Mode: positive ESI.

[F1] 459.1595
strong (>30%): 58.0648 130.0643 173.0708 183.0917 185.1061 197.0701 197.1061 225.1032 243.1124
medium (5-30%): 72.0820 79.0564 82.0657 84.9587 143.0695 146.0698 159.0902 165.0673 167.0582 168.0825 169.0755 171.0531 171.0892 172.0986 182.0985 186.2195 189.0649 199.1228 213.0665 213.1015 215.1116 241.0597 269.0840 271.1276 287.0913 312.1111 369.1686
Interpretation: Low-mass fragments fit 130.0643 C9H8N+, 82.0657 C5H8N+, 58.0648 C3H8N+. No confident formula. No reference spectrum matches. Elutes at 6.6 min.

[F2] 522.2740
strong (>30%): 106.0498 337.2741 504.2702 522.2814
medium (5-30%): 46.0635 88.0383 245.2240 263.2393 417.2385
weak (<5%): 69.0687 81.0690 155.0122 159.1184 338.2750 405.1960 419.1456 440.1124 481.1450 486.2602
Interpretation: Low-mass fragments fit 106.0498 C3H8NO3+, 88.0383 C3H6NO2+. No confident formula. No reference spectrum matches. Elutes at 6.6 min.

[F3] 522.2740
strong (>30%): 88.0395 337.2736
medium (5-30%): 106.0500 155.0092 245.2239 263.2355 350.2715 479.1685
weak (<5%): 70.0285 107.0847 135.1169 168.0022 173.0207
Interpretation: Low-mass fragments fit 106.0500 C3H8NO3+, 88.0395 C3H6NO2+. No confident formula. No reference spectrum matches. Elutes at 6.6 min.

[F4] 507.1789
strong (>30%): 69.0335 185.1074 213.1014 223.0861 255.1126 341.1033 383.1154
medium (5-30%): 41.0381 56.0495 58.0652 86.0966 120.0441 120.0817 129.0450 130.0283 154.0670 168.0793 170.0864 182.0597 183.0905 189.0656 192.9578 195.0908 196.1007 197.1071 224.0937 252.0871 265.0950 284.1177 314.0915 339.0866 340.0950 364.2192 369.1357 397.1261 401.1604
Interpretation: Low-mass fragments fit 120.0817 C8H10N+, 86.0966 C5H12N+, 58.0652 C3H8N+, 56.0495 C3H6N+, 41.0381 C3H5+. Formula candidates: C20H31N2O13+ 0.09. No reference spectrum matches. Elutes at 6.6 min.

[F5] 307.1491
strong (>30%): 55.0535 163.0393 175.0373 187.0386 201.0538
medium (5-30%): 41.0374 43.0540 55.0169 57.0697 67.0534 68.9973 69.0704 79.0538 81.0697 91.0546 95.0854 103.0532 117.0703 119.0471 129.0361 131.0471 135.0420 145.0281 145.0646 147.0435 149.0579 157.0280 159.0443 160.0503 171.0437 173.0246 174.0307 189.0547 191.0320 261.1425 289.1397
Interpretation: Ion formula probably C15H24NaO5+. The call may need more than this one scan. Elutes at 6.6 min.
Fragment ions: 289.1397 C15H22NaO4+; 191.0320 C8H8NaO4+; 175.0373 C8H8NaO3+; 163.0393 C9H7O3+; 159.0443 C10H7O2+; 149.0579 C7H10NaO2+; 147.0435 C9H7O2+; 145.0646 C10H9O+; 145.0281 C9H5O2+; 135.0420 C6H8NaO2+; 131.0471 C7H8NaO+; 119.0471 C6H8NaO+; 117.0703 C9H9+; 103.0532 C8H7+; 95.0854 C7H11+; 91.0546 C7H7+; 81.0697 C6H9+; 79.0538 C6H7+; 69.0704 C5H9+; 68.9973 C3HO2+; 67.0534 C5H7+; 57.0697 C4H9+; 55.0535 C4H7+; 55.0169 C3H3O+; 43.0540 C3H7+; 41.0374 C3H5+

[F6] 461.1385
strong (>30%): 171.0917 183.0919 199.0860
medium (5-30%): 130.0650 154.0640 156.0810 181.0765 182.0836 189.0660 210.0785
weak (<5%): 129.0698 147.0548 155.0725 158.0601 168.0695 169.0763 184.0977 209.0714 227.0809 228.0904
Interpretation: Low-mass fragments fit 156.0810 C11H10N+, 130.0650 C9H8N+. Formula candidates: C18H25N2O12+ 0.29. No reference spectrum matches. Elutes at 6.6 min.

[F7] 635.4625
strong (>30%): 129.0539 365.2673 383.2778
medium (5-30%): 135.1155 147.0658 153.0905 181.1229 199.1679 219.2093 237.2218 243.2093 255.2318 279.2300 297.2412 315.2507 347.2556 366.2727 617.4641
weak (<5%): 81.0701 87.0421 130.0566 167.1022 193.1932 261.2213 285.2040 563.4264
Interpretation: Formula candidates: C36H63N2O7+ 0.14; C41H63O5+ 0.09. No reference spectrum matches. Elutes at 6.6 min.

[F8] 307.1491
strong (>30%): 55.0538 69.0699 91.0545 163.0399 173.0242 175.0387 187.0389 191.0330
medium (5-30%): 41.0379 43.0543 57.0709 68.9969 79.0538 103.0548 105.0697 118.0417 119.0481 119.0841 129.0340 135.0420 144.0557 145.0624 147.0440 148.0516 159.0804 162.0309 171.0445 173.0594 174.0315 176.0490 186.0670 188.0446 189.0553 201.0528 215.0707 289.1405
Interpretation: Low-mass fragments fit 105.0697 C8H9+, 103.0548 C8H7+, 91.0545 C7H7+, 79.0538 C6H7+, 69.0699 C5H9+, 55.0538 C4H7+, 43.0543 C3H7+, 41.0379 C3H5+. No confident formula. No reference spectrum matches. Elutes at 6.7 min.

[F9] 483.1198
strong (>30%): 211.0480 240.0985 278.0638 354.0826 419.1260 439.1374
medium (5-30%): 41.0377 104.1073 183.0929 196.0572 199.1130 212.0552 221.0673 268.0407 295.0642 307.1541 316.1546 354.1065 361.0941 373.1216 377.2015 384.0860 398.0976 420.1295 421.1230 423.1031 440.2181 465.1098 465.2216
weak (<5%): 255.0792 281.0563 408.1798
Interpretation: Low-mass fragments fit 104.1073 C5H14NO+, 41.0377 C3H5+. No confident formula. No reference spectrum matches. Elutes at 6.7 min.

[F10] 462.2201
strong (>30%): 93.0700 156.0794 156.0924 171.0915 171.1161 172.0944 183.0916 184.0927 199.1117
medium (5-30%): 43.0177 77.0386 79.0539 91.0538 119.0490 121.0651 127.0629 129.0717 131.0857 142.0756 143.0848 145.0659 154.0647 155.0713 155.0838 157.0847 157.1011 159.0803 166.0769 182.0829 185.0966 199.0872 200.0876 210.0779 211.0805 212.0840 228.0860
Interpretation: Low-mass fragments fit 171.1161 C13H15+, 157.1011 C12H13+, 143.0848 C11H11+, 131.0857 C10H11+, 121.0651 C8H9O+, 93.0700 C7H9+, 91.0538 C7H7+, 79.0539 C6H7+, 77.0386 C6H5+, 43.0177 C2H3O+. No confident formula. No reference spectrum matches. Elutes at 6.7 min.

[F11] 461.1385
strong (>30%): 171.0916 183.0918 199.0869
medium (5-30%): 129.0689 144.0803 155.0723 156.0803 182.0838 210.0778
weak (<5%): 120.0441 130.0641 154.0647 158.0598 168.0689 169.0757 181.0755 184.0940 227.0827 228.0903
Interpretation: Low-mass fragments fit 156.0803 C11H10N+, 144.0803 C10H10N+, 129.0689 C10H9+. Formula candidates: C18H25N2O12+ 0.19. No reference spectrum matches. Elutes at 6.7 min.

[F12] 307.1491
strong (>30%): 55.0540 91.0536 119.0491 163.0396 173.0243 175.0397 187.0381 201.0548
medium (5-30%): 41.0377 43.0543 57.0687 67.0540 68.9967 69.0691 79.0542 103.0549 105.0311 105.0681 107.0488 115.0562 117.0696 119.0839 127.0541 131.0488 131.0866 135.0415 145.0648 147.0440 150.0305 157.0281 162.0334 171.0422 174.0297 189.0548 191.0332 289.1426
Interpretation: Low-mass fragments fit 127.0541 C10H7+, 117.0696 C9H9+, 103.0549 C8H7+, 91.0536 C7H7+, 79.0542 C6H7+, 69.0691 C5H9+, 67.0540 C5H7+, 55.0540 C4H7+, 43.0543 C3H7+, 41.0377 C3H5+. No confident formula. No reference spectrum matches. Elutes at 6.7 min.

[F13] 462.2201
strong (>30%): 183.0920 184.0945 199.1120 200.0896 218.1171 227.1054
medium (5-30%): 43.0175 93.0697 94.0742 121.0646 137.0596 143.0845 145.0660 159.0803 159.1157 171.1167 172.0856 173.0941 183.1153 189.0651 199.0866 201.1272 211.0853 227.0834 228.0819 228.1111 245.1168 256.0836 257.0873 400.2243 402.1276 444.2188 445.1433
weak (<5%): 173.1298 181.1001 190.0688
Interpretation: Low-mass fragments fit 171.1167 C13H15+, 93.0697 C7H9+, 43.0175 C2H3O+. No confident formula. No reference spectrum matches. Elutes at 6.7 min.

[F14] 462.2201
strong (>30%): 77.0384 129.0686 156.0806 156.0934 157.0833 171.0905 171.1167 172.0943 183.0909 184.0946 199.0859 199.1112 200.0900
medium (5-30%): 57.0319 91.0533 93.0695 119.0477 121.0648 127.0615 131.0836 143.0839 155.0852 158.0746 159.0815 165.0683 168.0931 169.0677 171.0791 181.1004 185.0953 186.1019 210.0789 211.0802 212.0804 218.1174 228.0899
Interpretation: Low-mass fragments fit 171.1167 C13H15+, 156.0806 C11H10N+, 155.0852 C12H11+, 93.0695 C7H9+, 77.0384 C6H5+. No confident formula. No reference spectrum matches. Elutes at 6.7 min.

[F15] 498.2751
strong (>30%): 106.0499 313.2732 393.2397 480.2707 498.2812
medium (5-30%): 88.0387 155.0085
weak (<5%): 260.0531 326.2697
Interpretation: Low-mass fragments fit 106.0499 C3H8NO3+, 88.0387 C3H6NO2+. No confident formula. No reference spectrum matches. Elutes at 6.7 min.

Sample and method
Species: Penicillium atrosanguineum
Instrument: 6545 Q-TOF LC/MS
Preparation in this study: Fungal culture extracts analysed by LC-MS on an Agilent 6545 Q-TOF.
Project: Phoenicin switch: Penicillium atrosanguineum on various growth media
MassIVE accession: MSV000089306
